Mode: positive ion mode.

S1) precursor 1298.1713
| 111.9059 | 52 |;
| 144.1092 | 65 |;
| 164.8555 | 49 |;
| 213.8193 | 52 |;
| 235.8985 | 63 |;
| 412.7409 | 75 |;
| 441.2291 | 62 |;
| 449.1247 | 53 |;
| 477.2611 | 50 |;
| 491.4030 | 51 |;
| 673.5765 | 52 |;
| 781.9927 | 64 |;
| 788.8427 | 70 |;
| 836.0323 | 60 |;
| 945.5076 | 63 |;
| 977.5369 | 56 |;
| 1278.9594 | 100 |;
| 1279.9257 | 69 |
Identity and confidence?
Tentative composition C90H153O4+. This ion alone may not settle the call. RT = 29.1 min

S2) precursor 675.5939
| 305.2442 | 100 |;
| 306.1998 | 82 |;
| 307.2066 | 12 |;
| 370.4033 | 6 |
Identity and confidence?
A weak lead: CE 18:1, C45H78O2, [M+Na]+. The selected precursor is its M+2 isotope peak. Confidence 0.69. RT = 29.2 min

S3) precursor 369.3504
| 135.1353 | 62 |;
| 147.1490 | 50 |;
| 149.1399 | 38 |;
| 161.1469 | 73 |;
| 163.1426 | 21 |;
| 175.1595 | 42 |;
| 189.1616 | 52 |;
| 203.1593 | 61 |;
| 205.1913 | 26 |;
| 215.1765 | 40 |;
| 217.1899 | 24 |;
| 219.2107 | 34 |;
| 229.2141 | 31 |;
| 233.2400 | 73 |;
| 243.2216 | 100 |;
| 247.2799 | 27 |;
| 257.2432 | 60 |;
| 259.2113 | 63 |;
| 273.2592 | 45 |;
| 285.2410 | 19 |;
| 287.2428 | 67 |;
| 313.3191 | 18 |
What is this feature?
Composition C27H45+; not identified further. A better scan would help confirm this. Much of the strong signal is not assigned to this ion. RT = 29.1 min

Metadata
Source: Homo sapiens
Method: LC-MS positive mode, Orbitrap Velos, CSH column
Extract: modified Folch chloroform/methanol
Material: plasma
Dataset: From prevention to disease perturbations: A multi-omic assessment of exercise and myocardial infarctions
